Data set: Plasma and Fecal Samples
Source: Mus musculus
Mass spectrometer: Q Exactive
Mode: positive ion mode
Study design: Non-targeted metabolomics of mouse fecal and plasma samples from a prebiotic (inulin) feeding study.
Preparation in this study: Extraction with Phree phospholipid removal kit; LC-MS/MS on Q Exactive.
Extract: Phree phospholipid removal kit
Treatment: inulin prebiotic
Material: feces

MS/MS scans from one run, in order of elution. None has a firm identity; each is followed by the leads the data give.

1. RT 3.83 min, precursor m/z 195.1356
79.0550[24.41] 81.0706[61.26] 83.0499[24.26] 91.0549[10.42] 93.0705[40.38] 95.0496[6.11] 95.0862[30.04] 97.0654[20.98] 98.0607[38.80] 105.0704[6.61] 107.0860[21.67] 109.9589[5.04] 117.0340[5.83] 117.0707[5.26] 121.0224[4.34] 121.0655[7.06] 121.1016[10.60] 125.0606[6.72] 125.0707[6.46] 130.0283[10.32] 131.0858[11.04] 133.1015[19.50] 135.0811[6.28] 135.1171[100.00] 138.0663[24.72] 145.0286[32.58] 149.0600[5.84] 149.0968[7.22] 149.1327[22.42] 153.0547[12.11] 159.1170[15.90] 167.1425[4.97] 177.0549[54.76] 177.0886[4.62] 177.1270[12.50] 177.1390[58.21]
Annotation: Fragments with one fitting formula: 149.0968 C10H13O+, 138.0663 C6H8N3O+, 135.0811 C9H11O+, 121.1016 C9H13+, 121.0655 C8H9O+.

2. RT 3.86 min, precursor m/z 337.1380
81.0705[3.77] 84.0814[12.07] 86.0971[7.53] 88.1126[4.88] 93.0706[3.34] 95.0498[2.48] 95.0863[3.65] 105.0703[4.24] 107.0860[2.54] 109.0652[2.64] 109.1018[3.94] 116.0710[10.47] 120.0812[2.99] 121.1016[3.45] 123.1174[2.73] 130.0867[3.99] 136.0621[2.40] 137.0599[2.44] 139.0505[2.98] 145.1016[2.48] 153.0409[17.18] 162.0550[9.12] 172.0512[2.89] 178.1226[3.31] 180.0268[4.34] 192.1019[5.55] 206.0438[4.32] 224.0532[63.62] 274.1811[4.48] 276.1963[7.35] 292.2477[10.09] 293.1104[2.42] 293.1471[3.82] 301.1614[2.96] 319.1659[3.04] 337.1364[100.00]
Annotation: C14H22N2NaO6+; most likely C14H22N2O6 as [M+Na]+. No structure assigned. This ion alone may not settle the call.
Peaks: 337.1364 precursor; 293.1471 C13H22N2NaO4+ (loss of CO2); 224.0532 C8H11NNaO5+; 206.0438 C8H9NNaO4+; 192.1019 C11H14NO2+; 180.0268 C6H7NNaO4+; 178.1226 C11H16NO+; 162.0550 C9H8NO2+; 139.0505 C6H7N2O2+; 130.0867 C6H12NO2+; 123.1174 C9H15+; 121.1016 C9H13+; 120.0812 C8H10N+; 116.0710 C5H10NO2+; 109.1018 C8H13+; 109.0652 C7H9O+; 105.0703 C8H9+; 95.0863 C7H11+; 93.0706 C7H9+; 88.1126 C5H14N+; 86.0971 C5H12N+; 84.0814 C5H10N+; 81.0705 C6H9+

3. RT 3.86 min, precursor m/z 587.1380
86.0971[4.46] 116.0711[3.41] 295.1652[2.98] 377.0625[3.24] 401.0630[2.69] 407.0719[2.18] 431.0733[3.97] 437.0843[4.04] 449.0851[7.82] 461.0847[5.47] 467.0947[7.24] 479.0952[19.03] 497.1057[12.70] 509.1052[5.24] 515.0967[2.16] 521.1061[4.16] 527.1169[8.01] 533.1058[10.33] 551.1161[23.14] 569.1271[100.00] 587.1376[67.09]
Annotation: Tentatively Schaftoside, O=c1cc(-c2ccc(O)cc2)oc2c(C3OCC(O)C(O)C3O)c(O)c(C3OC(CO)C(O)C(O)C3O)c(O)c12 (C26H28O14, [M+Na]+). Likely class: Flavonoids.
Peaks: 587.1376 precursor; 569.1271 C26H26NaO13+ (loss of H2O); 527.1169 C24H24NaO12+ (loss of C2H4O2); 509.1052 C24H22NaO11+ (loss of C2H6O3); 497.1057 C23H22NaO11+ (loss of C3H6O3); 479.0952 C23H20NaO10+; 467.0947 C22H20NaO10+; 449.0851 C22H18NaO9+; 437.0843 C21H18NaO9+
Chance of each structure for C26H28O14 [M+Na]+: Schaftoside, O=c1cc(-c2ccc(O)cc2)oc2c(C3OCC(O)C(O)C3O)c(O)c(C3OC(CO)C(O)C(O)C3O)c(O)c12 (62%); Isoschaftoside, O=c1cc(-c2ccc(O)cc2)oc2c(C3OC(CO)C(O)C(O)C3O)c(O)c(C3OCC(O)C(O)C3O)c(O)c12 (11%); COc1ccc(-c2cc(=O)c3c(O)c(C4OCC(O)C(O)C4O)c(O)c(C4OCC(O)C(O)C4O)c3o2)cc1O (3%); none of these (24%)

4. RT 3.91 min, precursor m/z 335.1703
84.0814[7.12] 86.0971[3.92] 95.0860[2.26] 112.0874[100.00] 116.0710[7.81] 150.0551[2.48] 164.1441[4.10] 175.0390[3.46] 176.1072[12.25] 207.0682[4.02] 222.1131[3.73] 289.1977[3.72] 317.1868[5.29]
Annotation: Ranked ion formulas (unconfirmed): C16H23N4O4+ (score 0.12, explains 85%). Fragments with one fitting formula: 116.0710 C5H10NO2+, 84.0814 C5H10N+.

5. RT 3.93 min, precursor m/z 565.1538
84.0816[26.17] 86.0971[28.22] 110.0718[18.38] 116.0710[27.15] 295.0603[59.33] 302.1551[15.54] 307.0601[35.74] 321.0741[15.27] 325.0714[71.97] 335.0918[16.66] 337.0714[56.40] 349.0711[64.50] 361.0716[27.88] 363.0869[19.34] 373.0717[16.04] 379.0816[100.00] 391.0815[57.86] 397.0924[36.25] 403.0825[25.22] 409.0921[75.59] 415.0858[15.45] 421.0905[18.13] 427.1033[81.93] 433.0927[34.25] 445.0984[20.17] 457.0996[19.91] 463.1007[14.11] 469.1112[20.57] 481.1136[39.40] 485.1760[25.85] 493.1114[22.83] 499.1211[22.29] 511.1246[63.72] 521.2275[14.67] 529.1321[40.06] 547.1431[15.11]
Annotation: Losses from the precursor: H2O to 547.1431, 2 H2O to 529.1321, 3 H2O to 511.1246. Fragments with one fitting formula: 116.0710 C5H10NO2+, 86.0971 C5H12N+, 84.0816 C5H10N+. Possible markers: 86.0971 (leucine or isoleucine immonium), 84.0816 (lysine or pipecolate immonium).

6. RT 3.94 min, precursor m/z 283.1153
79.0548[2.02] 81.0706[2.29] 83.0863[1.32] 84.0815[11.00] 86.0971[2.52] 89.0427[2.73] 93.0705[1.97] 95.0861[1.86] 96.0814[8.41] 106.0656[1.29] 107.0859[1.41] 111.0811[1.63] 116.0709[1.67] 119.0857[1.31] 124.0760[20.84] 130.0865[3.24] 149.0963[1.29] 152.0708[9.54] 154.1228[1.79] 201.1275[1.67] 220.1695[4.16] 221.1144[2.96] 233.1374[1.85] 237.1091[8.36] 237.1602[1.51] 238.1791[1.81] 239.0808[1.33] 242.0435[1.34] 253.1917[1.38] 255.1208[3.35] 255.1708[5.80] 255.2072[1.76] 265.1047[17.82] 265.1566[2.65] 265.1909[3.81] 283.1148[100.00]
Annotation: Losses from the precursor: H2O to 265.1047, CO to 255.1208, CH2O2 to 237.1091. Fragments with one fitting formula: 130.0865 C6H12NO2+, 124.0760 C7H10NO+, 119.0857 C9H11+, 116.0709 C5H10NO2+, 111.0811 C7H11O+, 107.0859 C8H11+, 106.0656 C7H8N+, 96.0814 C6H10N+, 95.0861 C7H11+, 93.0705 C7H9+, 86.0971 C5H12N+, 84.0815 C5H10N+, 83.0863 C6H11+, 81.0706 C6H9+, 79.0548 C6H7+. Possible markers: 84.0815 (lysine or pipecolate immonium).

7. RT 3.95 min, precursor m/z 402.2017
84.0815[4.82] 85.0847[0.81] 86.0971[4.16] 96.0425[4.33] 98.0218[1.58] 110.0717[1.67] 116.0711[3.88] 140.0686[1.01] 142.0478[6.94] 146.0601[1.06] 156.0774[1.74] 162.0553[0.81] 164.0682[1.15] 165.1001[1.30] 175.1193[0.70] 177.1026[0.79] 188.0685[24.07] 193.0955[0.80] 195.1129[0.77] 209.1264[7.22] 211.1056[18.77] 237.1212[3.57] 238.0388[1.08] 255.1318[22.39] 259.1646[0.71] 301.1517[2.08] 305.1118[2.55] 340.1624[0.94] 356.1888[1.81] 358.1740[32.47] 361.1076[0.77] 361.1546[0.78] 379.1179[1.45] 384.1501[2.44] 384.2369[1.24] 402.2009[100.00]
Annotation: Tentatively Ile-Thr-Phe, CCC(C)C(N)C(=O)NC(C(=O)NC(Cc1ccccc1)C(=O)O)C(C)O or a related isomer (C19H29N3O5, [M+Na]+). Likely class: Polypeptides.
Peaks: 402.2009 precursor; 358.1740 C17H25N3NaO4+ (loss of C2H4O); 305.1118 C13H18N2NaO5+ (loss of C6H11N); 301.1517 C15H22N2NaO3+; 255.1318 C10H20N2NaO4+; 237.1212 C10H18N2NaO3+; 211.1056 C8H16N2NaO3+; 209.1264 C9H18N2NaO2+; 188.0685 C9H11NNaO2+; 165.1001 C7H14N2NaO+; 156.0774 C6H10N3O2+; 142.0478 C4H9NNaO3+; 116.0711 C5H10NO2+; 110.0717 C5H8N3+; 98.0218 C2H5NNaO2+; 96.0425 C3H7NNaO+; 86.0971 C5H12N+; 84.0815 C5H10N+

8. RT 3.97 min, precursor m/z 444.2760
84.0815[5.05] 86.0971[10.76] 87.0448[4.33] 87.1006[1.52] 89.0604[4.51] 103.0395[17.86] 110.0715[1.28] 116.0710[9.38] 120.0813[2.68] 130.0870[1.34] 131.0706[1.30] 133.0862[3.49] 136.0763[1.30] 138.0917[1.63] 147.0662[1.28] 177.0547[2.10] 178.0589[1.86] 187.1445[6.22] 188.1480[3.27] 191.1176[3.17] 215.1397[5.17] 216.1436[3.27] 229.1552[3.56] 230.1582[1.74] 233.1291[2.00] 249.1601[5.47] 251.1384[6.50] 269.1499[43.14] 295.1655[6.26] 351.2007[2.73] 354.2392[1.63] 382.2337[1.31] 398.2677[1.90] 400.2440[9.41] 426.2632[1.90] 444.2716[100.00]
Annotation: Fragments with one fitting formula: 133.0862 C6H13O3+, 120.0813 C8H10N+, 116.0710 C5H10NO2+, 103.0395 C4H7O3+, 89.0604 C4H9O2+, 87.0448 C4H7O2+, 86.0971 C5H12N+, 84.0815 C5H10N+. Possible markers: 86.0971 (leucine or isoleucine immonium).

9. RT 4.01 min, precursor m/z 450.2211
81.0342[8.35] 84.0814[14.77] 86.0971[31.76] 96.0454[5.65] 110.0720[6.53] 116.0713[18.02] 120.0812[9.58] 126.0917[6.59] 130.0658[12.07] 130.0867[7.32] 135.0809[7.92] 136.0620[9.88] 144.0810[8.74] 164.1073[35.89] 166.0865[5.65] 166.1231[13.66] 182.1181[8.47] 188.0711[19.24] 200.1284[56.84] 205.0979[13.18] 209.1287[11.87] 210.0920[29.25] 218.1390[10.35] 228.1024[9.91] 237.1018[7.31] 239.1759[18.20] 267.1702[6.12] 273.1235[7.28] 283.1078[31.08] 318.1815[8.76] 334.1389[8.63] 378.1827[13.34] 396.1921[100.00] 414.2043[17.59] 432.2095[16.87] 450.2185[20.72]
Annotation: C22H32N3O7+; most likely C22H31N3O7 as [M+H]+. No structure assigned.
Peaks: 414.2043 C22H28N3O5+ (loss of 2 H2O); 396.1921 C22H26N3O4+ (loss of 3 H2O); 378.1827 C22H24N3O3+ (loss of H8O4); 334.1389 C16H20N3O5+; 318.1815 C17H24N3O3+; 273.1235 C15H17N2O3+; 267.1702 C14H23N2O3+; 239.1759 C13H23N2O2+; 237.1018 C15H13N2O+; 228.1024 C14H14NO2+; 218.1390 C10H20NO4+; 210.0920 C14H12NO+; 209.1287 C11H17N2O2+; 205.0979 C11H13N2O2+; 200.1284 C10H18NO3+; 188.0711 C11H10NO2+; 182.1181 C10H16NO2+; 166.1231 C10H16NO+; 166.0865 C9H12NO2+; 164.1073 C10H14NO+; 144.0810 C10H10N+; 135.0809 C9H11O+; 130.0867 C6H12NO2+; 130.0658 C9H8N+; 126.0917 C7H12NO+; 120.0812 C8H10N+; 116.0713 C5H10NO2+; 110.0720 C5H8N3+; 96.0454 C5H6NO+; 86.0971 C5H12N+; 84.0814 C5H10N+; 81.0342 C5H5O+

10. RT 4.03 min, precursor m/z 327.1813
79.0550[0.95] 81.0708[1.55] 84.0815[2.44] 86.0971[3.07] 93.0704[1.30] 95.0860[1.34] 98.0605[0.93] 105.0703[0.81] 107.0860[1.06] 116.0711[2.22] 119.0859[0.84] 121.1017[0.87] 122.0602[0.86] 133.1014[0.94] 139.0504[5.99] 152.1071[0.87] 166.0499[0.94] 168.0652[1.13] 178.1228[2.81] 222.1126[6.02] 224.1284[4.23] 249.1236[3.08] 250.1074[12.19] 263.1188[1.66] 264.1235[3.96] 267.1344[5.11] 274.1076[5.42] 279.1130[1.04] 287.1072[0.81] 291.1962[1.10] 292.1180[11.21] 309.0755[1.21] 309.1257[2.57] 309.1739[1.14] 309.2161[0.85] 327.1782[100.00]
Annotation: Fragments with one fitting formula: 139.0504 C6H7N2O2+, 133.1014 C10H13+, 121.1017 C9H13+, 119.0859 C9H11+, 116.0711 C5H10NO2+, 107.0860 C8H11+, 105.0703 C8H9+, 98.0605 C5H8NO+, 95.0860 C7H11+, 93.0704 C7H9+, 86.0971 C5H12N+, 84.0815 C5H10N+, 81.0708 C6H9+, 79.0550 C6H7+. Possible markers: 86.0971 (leucine or isoleucine immonium), 84.0815 (lysine or pipecolate immonium).

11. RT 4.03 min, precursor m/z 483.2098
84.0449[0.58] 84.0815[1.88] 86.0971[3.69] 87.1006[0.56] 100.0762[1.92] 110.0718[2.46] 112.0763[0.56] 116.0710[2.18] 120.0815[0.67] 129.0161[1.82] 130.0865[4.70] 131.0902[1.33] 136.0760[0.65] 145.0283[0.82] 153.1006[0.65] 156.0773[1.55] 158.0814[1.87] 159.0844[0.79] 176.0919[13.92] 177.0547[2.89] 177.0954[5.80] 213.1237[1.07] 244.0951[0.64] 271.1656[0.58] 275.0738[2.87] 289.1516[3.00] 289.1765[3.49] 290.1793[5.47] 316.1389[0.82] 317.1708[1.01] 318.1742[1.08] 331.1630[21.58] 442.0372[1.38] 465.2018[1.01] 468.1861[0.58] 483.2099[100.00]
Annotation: Fragments with one fitting formula: 158.0814 C7H12NO3+, 130.0865 C6H12NO2+, 116.0710 C5H10NO2+, 100.0762 C5H10NO+, 86.0971 C5H12N+, 84.0815 C5H10N+. Possible markers: 86.0971 (leucine or isoleucine immonium).

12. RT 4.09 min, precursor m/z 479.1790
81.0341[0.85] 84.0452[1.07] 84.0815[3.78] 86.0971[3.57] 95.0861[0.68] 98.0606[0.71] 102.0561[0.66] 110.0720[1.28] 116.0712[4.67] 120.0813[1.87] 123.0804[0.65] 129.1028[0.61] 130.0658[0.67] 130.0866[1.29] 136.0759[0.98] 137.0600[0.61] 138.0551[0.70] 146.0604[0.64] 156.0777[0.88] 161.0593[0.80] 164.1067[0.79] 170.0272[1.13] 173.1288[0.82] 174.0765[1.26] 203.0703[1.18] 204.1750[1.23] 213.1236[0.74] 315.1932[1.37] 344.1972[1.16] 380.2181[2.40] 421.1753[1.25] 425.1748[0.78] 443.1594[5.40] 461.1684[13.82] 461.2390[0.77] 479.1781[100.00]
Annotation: Ranked ion formulas (unconfirmed): C22H31N4O4S2+ (score 0.13, explains 95%). Losses from the precursor: H2O to 461.1684, 2 H2O to 443.1594. Fragments with one fitting formula: 173.1288 C8H17N2O2+, 130.0866 C6H12NO2+, 120.0813 C8H10N+, 116.0712 C5H10NO2+, 98.0606 C5H8NO+, 86.0971 C5H12N+, 84.0815 C5H10N+, 84.0452 C4H6NO+, 81.0341 C5H5O+. Possible markers: 86.0971 (leucine or isoleucine immonium), 84.0815 (lysine or pipecolate immonium).

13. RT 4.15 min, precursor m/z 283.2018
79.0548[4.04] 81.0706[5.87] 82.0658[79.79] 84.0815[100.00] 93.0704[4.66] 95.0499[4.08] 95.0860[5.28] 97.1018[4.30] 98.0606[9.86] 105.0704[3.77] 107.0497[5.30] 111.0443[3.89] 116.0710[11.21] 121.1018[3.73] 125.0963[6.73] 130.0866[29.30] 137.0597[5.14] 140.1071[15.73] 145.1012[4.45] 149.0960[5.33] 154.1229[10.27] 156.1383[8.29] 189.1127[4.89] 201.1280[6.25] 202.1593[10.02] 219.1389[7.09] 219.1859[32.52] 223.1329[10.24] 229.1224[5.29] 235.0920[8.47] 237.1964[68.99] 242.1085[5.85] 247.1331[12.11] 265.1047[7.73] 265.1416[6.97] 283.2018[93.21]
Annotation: Composition C15H27N2O3+; not identified further. Likely class: Carboxylic acids and derivatives. A better scan would help confirm this.
Peaks: 283.2018 precursor; 237.1964 C14H25N2O+ (loss of CH2O2); 223.1329 C13H19O3+ (loss of C2H8N2); 219.1859 C14H23N2+ (loss of CH2O2 + H2O); 219.1389 C14H19O2+ (loss of CH8N2O); 202.1593 C14H20N+ (loss of CH7NO3); 201.1280 C14H17O+ (loss of CH10N2O2); 156.1383 C9H18NO+; 154.1229 C9H16NO+; 149.0960 C10H13O+; 145.1012 C11H13+; 140.1071 C8H14NO+; 137.0597 C8H9O2+; 130.0866 C6H12NO2+; 125.0963 C8H13O+; 116.0710 C5H10NO2+; 107.0497 C7H7O+; 98.0606 C5H8NO+; 97.1018 C7H13+; 95.0860 C7H11+; 95.0499 C6H7O+; 93.0704 C7H9+; 84.0815 C5H10N+; 82.0658 C5H8N+; 81.0706 C6H9+; 79.0548 C6H7+

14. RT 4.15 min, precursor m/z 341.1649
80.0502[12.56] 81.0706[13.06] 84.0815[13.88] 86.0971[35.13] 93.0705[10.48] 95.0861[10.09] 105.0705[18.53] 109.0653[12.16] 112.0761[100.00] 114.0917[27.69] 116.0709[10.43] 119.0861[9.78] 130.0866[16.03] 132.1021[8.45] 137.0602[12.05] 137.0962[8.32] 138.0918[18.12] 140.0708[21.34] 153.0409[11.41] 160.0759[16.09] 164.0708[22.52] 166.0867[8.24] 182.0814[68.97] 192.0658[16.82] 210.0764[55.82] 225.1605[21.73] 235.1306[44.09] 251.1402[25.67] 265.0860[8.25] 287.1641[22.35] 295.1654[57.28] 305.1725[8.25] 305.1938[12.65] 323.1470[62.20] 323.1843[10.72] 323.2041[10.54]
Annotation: Fragments with one fitting formula: 138.0918 C8H12NO+, 132.1021 C6H14NO2+, 130.0866 C6H12NO2+, 119.0861 C9H11+, 116.0709 C5H10NO2+, 114.0917 C6H12NO+, 112.0761 C6H10NO+, 109.0653 C7H9O+, 105.0705 C8H9+, 95.0861 C7H11+, 93.0705 C7H9+, 86.0971 C5H12N+, 84.0815 C5H10N+, 81.0706 C6H9+, 80.0502 C5H6N+. Possible markers: 86.0971 (leucine or isoleucine immonium).

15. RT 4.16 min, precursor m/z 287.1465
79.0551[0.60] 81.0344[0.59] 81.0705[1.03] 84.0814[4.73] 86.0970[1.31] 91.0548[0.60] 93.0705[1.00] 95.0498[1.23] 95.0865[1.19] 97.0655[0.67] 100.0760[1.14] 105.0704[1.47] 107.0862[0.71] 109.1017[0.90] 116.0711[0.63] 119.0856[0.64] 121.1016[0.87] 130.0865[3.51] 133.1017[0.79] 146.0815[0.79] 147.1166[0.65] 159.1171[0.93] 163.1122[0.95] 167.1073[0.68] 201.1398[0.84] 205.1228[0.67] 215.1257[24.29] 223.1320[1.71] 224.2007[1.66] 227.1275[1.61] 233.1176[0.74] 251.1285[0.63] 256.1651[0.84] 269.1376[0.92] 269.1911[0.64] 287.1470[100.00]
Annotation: Fragments with one fitting formula: 130.0865 C6H12NO2+, 105.0704 C8H9+, 95.0498 C6H7O+, 86.0970 C5H12N+, 84.0814 C5H10N+. Possible markers: 84.0814 (lysine or pipecolate immonium).

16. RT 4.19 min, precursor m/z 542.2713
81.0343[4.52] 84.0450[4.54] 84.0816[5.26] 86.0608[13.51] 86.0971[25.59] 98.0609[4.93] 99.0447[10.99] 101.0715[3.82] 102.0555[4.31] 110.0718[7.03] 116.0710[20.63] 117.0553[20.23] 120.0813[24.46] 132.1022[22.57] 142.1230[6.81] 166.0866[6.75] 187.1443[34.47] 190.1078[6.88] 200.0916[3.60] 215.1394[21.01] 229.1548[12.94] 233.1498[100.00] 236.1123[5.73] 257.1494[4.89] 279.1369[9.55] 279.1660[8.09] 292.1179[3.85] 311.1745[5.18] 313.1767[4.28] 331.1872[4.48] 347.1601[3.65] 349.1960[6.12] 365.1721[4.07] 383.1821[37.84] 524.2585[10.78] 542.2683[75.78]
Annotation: Fragments with one fitting formula: 142.1230 C8H16NO+, 132.1022 C6H14NO2+, 120.0813 C8H10N+, 117.0553 C5H9O3+, 116.0710 C5H10NO2+, 99.0447 C5H7O2+, 86.0971 C5H12N+, 86.0608 C4H8NO+, 84.0816 C5H10N+. Possible markers: 120.0813 (phenylalanine immonium), 86.0971 (leucine or isoleucine immonium).
